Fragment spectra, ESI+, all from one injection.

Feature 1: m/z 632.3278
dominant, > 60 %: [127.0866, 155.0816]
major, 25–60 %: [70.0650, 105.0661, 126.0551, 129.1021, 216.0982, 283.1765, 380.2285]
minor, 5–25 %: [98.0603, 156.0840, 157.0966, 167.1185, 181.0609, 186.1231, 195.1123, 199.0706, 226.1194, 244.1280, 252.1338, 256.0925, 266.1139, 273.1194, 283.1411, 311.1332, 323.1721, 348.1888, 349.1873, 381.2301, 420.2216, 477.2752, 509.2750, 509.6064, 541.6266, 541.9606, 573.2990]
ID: Low-mass fragments fit 70.0650 C4H8N+. No confident formula. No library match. Elutes at 2.6 min.

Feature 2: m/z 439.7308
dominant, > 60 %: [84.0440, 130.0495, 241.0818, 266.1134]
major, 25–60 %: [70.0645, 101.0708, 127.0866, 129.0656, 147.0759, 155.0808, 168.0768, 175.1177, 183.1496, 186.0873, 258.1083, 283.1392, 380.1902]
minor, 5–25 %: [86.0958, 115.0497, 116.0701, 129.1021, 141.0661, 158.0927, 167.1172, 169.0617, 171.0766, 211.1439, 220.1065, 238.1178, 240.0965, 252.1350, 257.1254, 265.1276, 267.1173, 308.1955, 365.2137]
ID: Low-mass fragments fit 147.0759 C5H11N2O3+, 116.0701 C5H10NO2+, 115.0497 C4H7N2O2+, 101.0708 C4H9N2O+, 86.0958 C5H12N+, 70.0645 C4H8N+. No confident formula. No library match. Elutes at 2.8 min.

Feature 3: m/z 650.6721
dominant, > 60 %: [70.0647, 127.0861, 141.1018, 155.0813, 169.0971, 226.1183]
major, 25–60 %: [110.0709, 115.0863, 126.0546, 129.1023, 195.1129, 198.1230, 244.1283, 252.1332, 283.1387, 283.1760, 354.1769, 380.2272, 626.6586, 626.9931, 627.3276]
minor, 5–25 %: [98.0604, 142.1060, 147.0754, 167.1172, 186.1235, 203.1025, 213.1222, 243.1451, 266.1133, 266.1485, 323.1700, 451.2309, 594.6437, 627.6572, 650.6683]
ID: Low-mass fragments fit 115.0863 C5H11N2O+, 70.0647 C4H8N+. No confident formula. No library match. Elutes at 2.8 min.

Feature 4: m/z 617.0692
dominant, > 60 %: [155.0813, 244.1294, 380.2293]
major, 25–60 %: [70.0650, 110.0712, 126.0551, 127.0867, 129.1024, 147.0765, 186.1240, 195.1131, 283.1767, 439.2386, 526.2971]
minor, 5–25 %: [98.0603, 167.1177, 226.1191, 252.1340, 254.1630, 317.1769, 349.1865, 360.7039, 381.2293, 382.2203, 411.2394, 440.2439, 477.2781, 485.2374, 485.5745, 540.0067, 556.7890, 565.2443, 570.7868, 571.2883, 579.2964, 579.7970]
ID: Low-mass fragments fit 147.0765 C5H11N2O3+, 70.0650 C4H8N+. No confident formula. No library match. Elutes at 2.6 min.

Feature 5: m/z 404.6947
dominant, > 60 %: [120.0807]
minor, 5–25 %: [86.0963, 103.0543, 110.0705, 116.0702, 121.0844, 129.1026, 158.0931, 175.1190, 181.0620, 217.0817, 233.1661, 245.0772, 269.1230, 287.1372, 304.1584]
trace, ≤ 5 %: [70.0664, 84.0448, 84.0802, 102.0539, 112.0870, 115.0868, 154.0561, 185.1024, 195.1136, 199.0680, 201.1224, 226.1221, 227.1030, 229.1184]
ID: Low-mass fragments fit 116.0702 C5H10NO2+, 103.0543 C8H7+, 86.0963 C5H12N+. No confident formula. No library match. Elutes at 2.7 min.

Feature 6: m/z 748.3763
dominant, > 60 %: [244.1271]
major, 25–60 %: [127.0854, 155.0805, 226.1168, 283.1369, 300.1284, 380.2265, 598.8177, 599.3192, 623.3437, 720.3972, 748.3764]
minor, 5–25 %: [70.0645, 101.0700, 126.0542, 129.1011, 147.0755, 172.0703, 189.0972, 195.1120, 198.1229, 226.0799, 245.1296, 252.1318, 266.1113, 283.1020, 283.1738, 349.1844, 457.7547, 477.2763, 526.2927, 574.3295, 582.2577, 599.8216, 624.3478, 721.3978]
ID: Low-mass fragments fit 70.0645 C4H8N+. No confident formula. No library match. Elutes at 2.7 min.

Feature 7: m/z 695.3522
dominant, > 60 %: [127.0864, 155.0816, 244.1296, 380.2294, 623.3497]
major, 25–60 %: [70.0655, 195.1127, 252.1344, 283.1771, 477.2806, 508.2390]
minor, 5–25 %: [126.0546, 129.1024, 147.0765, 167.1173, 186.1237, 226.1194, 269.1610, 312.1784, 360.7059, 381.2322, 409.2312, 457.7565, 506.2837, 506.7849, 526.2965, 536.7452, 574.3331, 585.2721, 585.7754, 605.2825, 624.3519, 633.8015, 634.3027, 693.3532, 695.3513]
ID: Low-mass fragments fit 147.0765 C5H11N2O3+, 70.0655 C4H8N+. No confident formula. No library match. Elutes at 2.6 min.

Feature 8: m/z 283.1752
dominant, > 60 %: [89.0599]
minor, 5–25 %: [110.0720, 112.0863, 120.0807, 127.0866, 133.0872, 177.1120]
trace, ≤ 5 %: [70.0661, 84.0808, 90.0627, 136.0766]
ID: Low-mass fragments fit 89.0599 C4H9O2+. Tentative formulas, best first: C12H27O7+ 0.35; C13H23N4O3+ 0.10. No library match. Elutes at 2.7 min.

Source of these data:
Organism: Homo sapiens
Instrument: maXis
Time: time point 1
Material: saliva
Treatment: before tooth brushing
Method: Vials
Extract: methanol
Study: SEED - Saliva Metabolomics
Keywords: SEED, Saliva
